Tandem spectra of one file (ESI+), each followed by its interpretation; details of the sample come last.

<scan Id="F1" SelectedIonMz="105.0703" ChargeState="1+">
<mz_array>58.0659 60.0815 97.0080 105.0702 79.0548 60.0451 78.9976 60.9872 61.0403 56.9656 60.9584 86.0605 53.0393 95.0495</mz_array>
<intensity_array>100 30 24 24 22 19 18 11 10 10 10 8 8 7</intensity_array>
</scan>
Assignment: Ion formula probably C8H9+. May be an in-source fragment. It comes off at 1.9 min.

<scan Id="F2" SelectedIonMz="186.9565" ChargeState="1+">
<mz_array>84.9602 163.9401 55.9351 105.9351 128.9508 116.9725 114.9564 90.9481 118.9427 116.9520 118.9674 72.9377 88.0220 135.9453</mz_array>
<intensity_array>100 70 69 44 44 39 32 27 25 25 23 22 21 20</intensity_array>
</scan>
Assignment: Likely inorganic or metal-containing ion. (p = 0.80). It comes off at 1.9 min.

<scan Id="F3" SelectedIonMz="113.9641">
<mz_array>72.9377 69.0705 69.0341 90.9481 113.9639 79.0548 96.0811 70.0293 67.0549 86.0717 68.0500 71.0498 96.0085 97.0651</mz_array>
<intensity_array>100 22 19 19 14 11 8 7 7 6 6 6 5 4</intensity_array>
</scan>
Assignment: Reads as iron adduct ion (FeC2H4NO+). A better scan would help confirm this. (p = 0.95). It comes off at 1.8 min.

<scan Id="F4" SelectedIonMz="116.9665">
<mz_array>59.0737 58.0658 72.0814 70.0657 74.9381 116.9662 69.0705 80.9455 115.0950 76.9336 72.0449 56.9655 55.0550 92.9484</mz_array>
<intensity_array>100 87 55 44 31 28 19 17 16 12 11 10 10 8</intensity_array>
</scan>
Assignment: Losses from the precursor: 2 H2O to 80.9455. It comes off at 1.9 min.

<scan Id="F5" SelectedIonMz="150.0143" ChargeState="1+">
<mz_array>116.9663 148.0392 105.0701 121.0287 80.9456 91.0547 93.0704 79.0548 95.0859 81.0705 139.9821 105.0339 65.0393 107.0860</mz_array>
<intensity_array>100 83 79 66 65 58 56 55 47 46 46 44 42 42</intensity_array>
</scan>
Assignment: No annotation. It comes off at 1.9 min.

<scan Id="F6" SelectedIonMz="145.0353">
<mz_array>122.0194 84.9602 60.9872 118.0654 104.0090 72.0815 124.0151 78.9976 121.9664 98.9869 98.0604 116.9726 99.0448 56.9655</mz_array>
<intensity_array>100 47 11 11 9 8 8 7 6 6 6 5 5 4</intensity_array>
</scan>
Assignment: No confident match or formula. It comes off at 1.9 min.

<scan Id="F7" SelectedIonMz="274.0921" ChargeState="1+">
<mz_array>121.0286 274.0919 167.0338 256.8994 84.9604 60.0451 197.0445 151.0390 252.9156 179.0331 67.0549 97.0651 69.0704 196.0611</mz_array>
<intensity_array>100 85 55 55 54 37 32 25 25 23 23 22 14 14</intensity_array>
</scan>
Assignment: Tentatively 5-N-Acetyl-2-deoxy-2,3-didehydro-neuraminic acid, CC(=O)NC1C(O)C=C(C(=O)O)OC1C(O)C(O)CO or a related isomer (C11H17NO8, [M+H-H2O]+). (p = 0.51). It comes off at 1.8 min.
Peak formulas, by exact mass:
  m/z 274.0919 C11H16NO7+ (precursor)
  m/z 197.0445 C9H9O5+ (loss of C2H7NO2)
  m/z 196.0611 C9H10NO4+ (loss of C2H6O3)
  m/z 167.0338 C8H7O4+
  m/z 151.0390 C8H7O3+
  m/z 121.0286 C7H5O2+
  m/z 97.0651 C6H9O+
  m/z 69.0704 C5H9+
  m/z 67.0549 C5H7+
  m/z 60.0451 C2H6NO+
Structure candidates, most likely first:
  5-N-Acetyl-2-deoxy-2,3-didehydro-neuraminic acid, CC(=O)NC1C(O)C=C(C(=O)O)OC1C(O)C(O)CO as [M+H-H2O]+ 0.41
  N-acetylneuraminate, CC(=O)NC1C(O)CC(O)(C(=O)O)OC1C(O)C(O)CO as [M+H-2H2O]+ 0.24
  CC(=O)NC1C2CC(O)(OC1C(O)C(O)CO)C(=O)O2 as [M+H-H2O]+ 0.07
  not listed 0.28

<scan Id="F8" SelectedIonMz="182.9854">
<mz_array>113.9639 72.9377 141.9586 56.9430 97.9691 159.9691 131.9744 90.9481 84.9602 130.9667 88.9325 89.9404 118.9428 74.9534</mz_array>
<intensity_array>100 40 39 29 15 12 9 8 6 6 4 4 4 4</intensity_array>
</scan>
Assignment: Likely inorganic or metal-containing ion. (p = 0.80). It comes off at 1.9 min.

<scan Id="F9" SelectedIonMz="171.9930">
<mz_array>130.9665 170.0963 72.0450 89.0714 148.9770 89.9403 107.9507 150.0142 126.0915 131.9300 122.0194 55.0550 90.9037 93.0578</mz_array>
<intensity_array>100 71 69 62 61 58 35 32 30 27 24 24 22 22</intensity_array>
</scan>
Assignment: Likely inorganic or metal-containing ion. A better scan would help confirm this. (p = 0.78). It comes off at 1.9 min.

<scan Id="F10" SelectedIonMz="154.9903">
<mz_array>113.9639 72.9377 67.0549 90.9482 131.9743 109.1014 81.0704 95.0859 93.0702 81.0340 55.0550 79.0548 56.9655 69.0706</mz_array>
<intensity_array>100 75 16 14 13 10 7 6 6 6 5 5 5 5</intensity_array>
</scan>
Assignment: Reads as iron adduct ion (FeC4H7N2O+). (p = 0.94). It comes off at 1.9 min.

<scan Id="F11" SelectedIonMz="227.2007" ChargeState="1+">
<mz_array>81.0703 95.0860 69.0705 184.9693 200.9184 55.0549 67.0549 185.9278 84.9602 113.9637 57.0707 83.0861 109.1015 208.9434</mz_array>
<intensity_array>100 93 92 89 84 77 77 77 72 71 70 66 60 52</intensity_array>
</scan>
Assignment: Small ions: 109.1015 C8H13+, 95.0860 C7H11+, 83.0861 C6H11+, 81.0703 C6H9+, 69.0705 C5H9+, 67.0549 C5H7+, 57.0707 C4H9+, 55.0549 C4H7+. It comes off at 1.8 min.

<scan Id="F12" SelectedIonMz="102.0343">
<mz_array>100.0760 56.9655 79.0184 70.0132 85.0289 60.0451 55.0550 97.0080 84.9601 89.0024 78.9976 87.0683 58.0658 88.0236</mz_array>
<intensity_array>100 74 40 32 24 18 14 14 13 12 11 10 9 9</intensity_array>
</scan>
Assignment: No confident match or formula. It comes off at 1.8 min.

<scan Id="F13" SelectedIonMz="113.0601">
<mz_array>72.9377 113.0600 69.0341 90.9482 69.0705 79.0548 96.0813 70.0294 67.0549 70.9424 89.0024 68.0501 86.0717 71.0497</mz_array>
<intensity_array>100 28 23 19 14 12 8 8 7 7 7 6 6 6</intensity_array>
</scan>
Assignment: Composition C6H9O2+; not identified further. May be an in-source fragment. Much of the strong signal is not assigned to this ion. It comes off at 1.8 min.

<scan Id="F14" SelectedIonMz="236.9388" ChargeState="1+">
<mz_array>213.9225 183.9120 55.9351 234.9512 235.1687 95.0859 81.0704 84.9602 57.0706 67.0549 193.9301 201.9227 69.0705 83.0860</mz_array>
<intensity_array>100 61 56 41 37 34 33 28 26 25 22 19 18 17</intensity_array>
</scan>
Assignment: Likely inorganic or metal-containing ion. A better scan would help confirm this. (p = 0.78). It comes off at 1.8 min.

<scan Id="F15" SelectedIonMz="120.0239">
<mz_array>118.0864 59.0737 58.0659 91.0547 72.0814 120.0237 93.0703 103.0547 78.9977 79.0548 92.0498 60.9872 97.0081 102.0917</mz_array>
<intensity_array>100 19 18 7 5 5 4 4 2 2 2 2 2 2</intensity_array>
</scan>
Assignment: No confident match or formula. It comes off at 1.8 min.

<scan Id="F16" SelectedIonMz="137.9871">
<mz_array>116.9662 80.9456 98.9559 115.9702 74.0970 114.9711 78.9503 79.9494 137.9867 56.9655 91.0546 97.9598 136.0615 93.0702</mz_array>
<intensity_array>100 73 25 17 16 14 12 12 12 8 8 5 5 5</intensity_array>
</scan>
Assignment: Likely inorganic or metal-containing ion. A better scan would help confirm this. (p = 0.78). It comes off at 1.9 min.

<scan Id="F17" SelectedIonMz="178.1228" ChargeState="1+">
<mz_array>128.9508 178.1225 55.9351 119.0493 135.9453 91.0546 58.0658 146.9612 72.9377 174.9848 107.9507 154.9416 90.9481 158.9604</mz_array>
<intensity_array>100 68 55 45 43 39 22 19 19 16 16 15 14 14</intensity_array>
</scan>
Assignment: Ion formula probably C11H16NO+. A better scan would help confirm this. Much of the strong signal is not assigned to this ion. It comes off at 1.8 min.

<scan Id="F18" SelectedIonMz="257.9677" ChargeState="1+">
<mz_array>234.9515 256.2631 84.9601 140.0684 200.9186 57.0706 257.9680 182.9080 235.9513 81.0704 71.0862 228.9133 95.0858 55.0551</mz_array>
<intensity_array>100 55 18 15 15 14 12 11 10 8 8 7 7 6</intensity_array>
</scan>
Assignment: Small ions: 57.0706 C4H9+, 55.0551 C4H7+. It comes off at 1.8 min.

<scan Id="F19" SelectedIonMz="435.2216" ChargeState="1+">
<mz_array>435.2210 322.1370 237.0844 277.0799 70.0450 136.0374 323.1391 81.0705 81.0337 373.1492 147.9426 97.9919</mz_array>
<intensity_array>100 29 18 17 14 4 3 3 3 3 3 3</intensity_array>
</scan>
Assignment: Small ions: 81.0705 C6H9+, 81.0337 C5H5O+. It comes off at 1.8 min.

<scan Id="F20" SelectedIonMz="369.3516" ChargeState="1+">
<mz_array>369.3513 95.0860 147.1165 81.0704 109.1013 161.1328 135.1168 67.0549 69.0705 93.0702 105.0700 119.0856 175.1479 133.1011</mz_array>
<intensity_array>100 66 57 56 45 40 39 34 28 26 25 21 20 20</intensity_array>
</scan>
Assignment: Small ions: 161.1328 C12H17+, 135.1168 C10H15+, 133.1011 C10H13+, 119.0856 C9H11+, 109.1013 C8H13+, 105.0700 C8H9+, 95.0860 C7H11+, 93.0702 C7H9+, 81.0704 C6H9+, 69.0705 C5H9+, 67.0549 C5H7+. It comes off at 1.8 min.

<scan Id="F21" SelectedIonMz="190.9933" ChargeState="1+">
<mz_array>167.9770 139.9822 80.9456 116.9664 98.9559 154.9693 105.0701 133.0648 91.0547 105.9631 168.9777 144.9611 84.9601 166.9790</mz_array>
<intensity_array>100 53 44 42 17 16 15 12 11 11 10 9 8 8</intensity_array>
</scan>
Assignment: Likely inorganic or metal-containing ion. (p = 0.80). It comes off at 1.9 min.

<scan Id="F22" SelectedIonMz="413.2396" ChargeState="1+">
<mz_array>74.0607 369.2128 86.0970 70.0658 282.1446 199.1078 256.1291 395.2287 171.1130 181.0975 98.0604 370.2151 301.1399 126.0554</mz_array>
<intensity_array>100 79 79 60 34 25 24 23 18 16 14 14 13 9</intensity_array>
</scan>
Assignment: Ion formula probably C19H33N4O6+. (p = 0.59). It comes off at 1.9 min.
Peak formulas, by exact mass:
  m/z 395.2287 C19H31N4O5+ (loss of H2O)
  m/z 369.2128 C17H29N4O5+ (loss of C2H4O)
  m/z 301.1399 C13H21N2O6+
  m/z 282.1446 C13H20N3O4+
  m/z 256.1291 C11H18N3O4+
  m/z 199.1078 C9H15N2O3+
  m/z 181.0975 C9H13N2O2+
  m/z 171.1130 C8H15N2O2+
  m/z 126.0554 C6H8NO2+
  m/z 98.0604 C5H8NO+
  m/z 86.0970 C5H12N+
  m/z 74.0607 C3H8NO+
  m/z 70.0658 C4H8N+

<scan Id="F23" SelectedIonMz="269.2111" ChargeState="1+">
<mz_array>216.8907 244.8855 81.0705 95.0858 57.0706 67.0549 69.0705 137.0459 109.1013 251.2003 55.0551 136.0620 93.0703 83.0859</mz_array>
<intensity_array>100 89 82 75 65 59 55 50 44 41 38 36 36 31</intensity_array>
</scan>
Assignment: Composition C16H29O3+; not identified further. (p = 0.97). It comes off at 1.8 min.
Peak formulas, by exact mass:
  m/z 251.2003 C16H27O2+ (loss of H2O)
  m/z 109.1013 C8H13+
  m/z 95.0858 C7H11+
  m/z 93.0703 C7H9+
  m/z 83.0859 C6H11+
  m/z 81.0705 C6H9+
  m/z 69.0705 C5H9+
  m/z 67.0549 C5H7+
  m/z 57.0706 C4H9+
  m/z 55.0551 C4H7+

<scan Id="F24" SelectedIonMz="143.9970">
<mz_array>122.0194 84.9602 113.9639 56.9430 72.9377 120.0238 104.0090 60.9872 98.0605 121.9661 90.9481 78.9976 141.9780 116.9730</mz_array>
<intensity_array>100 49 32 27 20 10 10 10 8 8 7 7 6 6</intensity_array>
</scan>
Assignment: Likely inorganic or metal-containing ion. A better scan would help confirm this. (p = 0.78). It comes off at 1.8 min.

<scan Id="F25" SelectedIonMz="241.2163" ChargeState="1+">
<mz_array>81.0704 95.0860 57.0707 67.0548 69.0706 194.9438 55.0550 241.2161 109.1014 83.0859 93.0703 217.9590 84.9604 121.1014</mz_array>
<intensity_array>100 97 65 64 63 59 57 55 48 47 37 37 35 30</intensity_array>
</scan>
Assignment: Tentatively the lipid FA 15:1 (C15H28O2, [M+H]+). (p = 0.58). It comes off at 1.8 min.
Peak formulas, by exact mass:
  m/z 241.2161 C15H29O2+ (precursor)
  m/z 121.1014 C9H13+
  m/z 109.1014 C8H13+
  m/z 95.0860 C7H11+
  m/z 93.0703 C7H9+
  m/z 83.0859 C6H11+
  m/z 81.0704 C6H9+
  m/z 69.0706 C5H9+
  m/z 67.0548 C5H7+
  m/z 57.0707 C4H9+
  m/z 55.0550 C4H7+

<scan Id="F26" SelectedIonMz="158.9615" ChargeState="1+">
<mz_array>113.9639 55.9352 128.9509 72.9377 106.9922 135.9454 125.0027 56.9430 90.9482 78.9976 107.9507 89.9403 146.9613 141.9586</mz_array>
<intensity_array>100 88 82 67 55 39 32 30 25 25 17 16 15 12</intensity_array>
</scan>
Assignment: Likely inorganic or metal-containing ion. (p = 0.80). It comes off at 1.8 min.

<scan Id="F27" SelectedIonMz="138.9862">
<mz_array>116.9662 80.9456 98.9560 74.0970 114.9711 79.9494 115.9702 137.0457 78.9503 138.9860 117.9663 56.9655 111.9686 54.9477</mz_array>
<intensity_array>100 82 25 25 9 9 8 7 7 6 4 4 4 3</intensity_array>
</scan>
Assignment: Likely inorganic or metal-containing ion. (p = 0.80). It comes off at 1.9 min.

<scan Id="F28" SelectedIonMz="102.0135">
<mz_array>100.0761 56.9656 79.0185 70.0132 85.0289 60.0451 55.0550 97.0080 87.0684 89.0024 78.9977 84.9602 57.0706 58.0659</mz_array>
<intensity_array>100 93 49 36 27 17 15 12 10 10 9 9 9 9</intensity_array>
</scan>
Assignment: Not annotated. It comes off at 1.9 min.

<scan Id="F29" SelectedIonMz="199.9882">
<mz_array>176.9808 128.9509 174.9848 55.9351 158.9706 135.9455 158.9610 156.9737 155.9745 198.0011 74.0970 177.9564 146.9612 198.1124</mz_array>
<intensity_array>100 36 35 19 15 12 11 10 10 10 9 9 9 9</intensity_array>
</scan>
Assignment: Likely inorganic or metal-containing ion. (p = 0.80). It comes off at 1.8 min.

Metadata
Species: Mus musculus
MS platform: Q Exactive
Extract: aqueous only, no organic extraction
Method: C8 column, positive mode, Q Exactive
Material: heart slices
Latitude and longitude as deposited: 35.19 N, 97.44 W
Title: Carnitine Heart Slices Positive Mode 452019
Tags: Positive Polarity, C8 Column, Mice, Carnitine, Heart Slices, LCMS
